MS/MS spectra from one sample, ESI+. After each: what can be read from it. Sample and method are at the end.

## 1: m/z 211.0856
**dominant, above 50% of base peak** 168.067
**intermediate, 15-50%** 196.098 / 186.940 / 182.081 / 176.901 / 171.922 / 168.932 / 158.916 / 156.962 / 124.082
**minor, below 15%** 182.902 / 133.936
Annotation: Ion formula C13H11N2O+; adduct and structure open. This scan alone may not settle the call. Some main peaks are unassigned, so the spectrum may be mixed. Retention time: 9.4 min.

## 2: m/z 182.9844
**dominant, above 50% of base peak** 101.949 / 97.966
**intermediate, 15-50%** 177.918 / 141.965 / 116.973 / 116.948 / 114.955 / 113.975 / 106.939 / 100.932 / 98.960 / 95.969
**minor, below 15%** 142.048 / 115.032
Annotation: Reads as inorganic or metal-containing ion. This scan alone may not settle the call. Estimated probability 0.75. Retention time: 9.5 min.

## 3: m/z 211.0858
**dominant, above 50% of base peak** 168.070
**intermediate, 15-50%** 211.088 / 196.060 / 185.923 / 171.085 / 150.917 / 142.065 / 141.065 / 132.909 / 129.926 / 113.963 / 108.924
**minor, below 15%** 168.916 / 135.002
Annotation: C13H11N2O+; most likely C13H10N2O as [M+H]+. No structure assigned. Some main peaks are unassigned, so the spectrum may be mixed. Retention time: 9.5 min.

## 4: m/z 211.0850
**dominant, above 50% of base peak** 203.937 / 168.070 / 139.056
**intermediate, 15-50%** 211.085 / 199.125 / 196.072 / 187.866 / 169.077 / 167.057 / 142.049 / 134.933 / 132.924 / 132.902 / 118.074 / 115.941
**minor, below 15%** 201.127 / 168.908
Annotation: Ion formula C13H11N2O+; adduct and structure open. This scan alone may not settle the call. Some main peaks are unassigned, so the spectrum may be mixed. Retention time: 9.6 min.

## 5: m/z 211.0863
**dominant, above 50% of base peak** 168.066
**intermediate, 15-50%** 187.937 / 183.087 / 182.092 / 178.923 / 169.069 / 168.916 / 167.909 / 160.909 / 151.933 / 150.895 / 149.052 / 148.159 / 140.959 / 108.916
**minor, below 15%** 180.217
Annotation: Tentative composition C13H11N2O+. This scan alone may not settle the call. Some main peaks are unassigned, so the spectrum may be mixed. Retention time: 9.7 min.

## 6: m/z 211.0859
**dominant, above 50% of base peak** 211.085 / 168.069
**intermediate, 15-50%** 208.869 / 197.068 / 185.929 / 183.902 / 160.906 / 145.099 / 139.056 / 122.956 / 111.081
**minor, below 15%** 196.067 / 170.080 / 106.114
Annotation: C13H11N2O+; most likely C13H10N2O as [M+H]+. No structure assigned. Retention time: 9.9 min.

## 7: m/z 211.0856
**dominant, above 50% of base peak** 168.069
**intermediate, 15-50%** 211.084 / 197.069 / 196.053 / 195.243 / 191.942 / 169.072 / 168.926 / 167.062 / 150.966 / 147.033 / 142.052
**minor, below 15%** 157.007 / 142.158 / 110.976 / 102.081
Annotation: C13H11N2O+; most likely C13H10N2O as [M+H]+. No structure assigned. Some main peaks are unassigned, so the spectrum may be mixed. Retention time: 9.9 min.

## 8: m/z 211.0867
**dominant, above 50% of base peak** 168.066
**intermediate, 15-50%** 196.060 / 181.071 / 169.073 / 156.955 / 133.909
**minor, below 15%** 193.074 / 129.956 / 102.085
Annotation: Tentative composition C13H11N2O+. This scan alone may not settle the call. Some main peaks are unassigned, so the spectrum may be mixed. Retention time: 9.9 min.

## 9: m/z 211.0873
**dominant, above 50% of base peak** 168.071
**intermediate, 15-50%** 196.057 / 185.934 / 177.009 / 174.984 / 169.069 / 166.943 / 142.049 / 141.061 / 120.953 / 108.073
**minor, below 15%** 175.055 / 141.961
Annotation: Tentative composition C13H11N2O+. This scan alone may not settle the call. Some main peaks are unassigned, so the spectrum may be mixed. Retention time: 9.9 min.

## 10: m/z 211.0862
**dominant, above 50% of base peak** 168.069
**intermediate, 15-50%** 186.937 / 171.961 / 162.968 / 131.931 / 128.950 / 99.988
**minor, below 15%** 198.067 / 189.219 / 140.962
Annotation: Tentative composition C13H11N2O+. This scan alone may not settle the call. Some main peaks are unassigned, so the spectrum may be mixed. Retention time: 10.0 min.

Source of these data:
Mass spectrometer: maXis
Study design: Spectral library of NIH Natural Product Library compounds, each acquired as a single pure compound at 10 µM in methanol by LC-MS/MS. There is no biological comparison; the runs serve as reference spectra.
Method: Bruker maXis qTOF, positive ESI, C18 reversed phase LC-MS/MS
Run type: standard
Material: natural product library compound MLS000697723
Study: NIH Natural Products Library
